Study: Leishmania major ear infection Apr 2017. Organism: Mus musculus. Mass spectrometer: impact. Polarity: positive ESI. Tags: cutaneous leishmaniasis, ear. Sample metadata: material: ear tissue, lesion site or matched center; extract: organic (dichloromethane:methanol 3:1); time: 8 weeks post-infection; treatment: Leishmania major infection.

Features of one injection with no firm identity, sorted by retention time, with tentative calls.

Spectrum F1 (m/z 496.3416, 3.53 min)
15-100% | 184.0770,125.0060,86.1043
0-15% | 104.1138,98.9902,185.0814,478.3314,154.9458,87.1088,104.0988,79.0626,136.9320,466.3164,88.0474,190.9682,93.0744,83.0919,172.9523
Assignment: Ion formula probably C24H51NO7P+. This scan alone may not settle the call. Much of the strong signal is not assigned to this ion.

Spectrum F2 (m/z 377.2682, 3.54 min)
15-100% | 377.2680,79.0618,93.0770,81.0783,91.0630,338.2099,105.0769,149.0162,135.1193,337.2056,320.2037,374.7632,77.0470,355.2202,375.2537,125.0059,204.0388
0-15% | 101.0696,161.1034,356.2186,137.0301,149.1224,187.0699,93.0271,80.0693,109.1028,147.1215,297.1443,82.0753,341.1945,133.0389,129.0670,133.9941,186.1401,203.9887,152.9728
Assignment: Ion formula probably C21H38NaO4+. This ion alone may not settle the call. Much of the strong signal is not assigned to this ion.

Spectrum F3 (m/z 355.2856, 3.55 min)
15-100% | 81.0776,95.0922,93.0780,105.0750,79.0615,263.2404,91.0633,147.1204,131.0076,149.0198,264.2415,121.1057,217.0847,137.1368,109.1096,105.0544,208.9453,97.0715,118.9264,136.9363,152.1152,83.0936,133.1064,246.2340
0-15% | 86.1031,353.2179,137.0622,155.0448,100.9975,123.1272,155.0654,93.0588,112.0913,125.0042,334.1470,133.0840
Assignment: Ion formula probably C21H39O4+. This scan alone may not settle the call. Much of the strong signal is not assigned to this ion.

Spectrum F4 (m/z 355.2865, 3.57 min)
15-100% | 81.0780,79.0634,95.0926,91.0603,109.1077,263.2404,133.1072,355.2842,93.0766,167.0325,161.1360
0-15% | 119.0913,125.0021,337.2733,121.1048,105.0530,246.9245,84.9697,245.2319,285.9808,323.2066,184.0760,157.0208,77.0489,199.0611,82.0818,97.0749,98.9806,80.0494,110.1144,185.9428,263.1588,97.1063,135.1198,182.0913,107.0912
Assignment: Ion formula probably C21H39O4+. This scan alone may not settle the call. Much of the strong signal is not assigned to this ion.

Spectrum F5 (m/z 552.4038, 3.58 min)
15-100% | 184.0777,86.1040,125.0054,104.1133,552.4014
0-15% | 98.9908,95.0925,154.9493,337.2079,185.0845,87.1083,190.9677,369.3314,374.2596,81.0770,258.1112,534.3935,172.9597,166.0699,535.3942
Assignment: A weak lead: LPC 20:0, C28H58NO7P, [M+H]+. Much of the strong signal is not assigned to this ion.

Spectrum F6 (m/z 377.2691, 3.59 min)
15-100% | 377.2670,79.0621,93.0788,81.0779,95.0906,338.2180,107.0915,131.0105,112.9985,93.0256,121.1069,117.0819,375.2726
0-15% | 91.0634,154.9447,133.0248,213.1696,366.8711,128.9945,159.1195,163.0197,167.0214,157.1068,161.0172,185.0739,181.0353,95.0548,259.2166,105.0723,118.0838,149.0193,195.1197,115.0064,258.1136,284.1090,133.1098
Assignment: Ion formula probably C23H37O4+. Much of the strong signal is not assigned to this ion.

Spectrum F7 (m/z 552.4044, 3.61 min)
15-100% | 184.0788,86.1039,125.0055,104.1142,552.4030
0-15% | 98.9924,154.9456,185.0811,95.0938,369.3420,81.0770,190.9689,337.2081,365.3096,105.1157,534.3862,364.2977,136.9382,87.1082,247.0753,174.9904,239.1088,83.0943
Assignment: The ion is C28H59NO7P+. Much of the strong signal is not assigned to this ion.

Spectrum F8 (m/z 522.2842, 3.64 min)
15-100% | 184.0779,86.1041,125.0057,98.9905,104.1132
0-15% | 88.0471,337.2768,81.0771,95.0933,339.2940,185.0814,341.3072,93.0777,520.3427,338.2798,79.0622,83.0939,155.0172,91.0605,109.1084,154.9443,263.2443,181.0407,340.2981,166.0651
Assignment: A weak lead: LPS 18:2, C24H44NO9P, [M+H]+. Much of the strong signal is not assigned to this ion.

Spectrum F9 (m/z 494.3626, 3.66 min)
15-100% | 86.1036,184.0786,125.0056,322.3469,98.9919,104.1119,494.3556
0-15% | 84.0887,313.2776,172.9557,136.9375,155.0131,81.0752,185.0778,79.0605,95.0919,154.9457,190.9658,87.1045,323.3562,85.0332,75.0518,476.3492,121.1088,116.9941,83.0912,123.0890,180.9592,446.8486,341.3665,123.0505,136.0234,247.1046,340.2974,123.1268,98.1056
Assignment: Ion formula probably C25H53NO6P+. Much of the strong signal is not assigned to this ion.

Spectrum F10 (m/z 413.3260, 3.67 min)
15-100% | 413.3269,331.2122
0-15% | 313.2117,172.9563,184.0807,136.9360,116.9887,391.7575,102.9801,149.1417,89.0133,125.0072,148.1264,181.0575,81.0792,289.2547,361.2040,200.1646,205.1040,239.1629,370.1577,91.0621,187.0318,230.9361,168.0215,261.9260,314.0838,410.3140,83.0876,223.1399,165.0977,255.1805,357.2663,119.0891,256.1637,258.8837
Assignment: Mass differences fit C4H8 to 357.2663.

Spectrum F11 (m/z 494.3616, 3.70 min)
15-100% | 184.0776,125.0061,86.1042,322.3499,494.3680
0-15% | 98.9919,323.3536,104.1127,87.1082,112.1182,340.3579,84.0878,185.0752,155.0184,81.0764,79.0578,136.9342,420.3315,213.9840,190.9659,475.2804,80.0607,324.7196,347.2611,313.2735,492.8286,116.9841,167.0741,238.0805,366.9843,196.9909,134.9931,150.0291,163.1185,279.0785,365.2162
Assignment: The ion is C25H53NO6P+. Much of the strong signal is not assigned to this ion.

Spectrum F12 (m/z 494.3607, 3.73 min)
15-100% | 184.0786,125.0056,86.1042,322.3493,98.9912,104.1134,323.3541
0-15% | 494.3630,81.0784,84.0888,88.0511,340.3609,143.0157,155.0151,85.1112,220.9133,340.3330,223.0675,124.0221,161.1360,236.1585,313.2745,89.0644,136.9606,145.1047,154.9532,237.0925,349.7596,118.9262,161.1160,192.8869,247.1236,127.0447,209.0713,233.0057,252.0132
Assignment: The ion is C25H53NO6P+. Much of the strong signal is not assigned to this ion.

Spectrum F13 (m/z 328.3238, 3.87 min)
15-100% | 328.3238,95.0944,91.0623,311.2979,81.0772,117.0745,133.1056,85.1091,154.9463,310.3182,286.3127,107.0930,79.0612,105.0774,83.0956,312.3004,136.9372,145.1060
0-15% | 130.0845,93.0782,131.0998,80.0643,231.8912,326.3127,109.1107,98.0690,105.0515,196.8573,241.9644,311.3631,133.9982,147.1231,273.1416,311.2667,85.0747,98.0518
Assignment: Ion formula probably C20H42NO2+. This scan alone may not settle the call.

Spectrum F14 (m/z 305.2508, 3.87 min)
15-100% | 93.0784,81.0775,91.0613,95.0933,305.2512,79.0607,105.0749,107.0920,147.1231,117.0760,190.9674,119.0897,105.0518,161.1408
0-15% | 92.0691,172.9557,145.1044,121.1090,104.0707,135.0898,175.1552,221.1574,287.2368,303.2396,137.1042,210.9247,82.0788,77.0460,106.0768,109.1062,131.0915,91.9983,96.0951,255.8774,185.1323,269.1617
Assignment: No annotation.

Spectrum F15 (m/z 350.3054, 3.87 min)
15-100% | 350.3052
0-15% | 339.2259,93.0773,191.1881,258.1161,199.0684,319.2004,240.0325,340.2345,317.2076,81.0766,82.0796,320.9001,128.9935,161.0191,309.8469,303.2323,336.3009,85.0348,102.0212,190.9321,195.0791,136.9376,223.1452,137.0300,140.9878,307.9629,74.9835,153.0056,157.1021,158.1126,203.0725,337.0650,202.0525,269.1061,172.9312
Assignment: Ion formula probably C22H40NO2+. This scan alone may not settle the call.
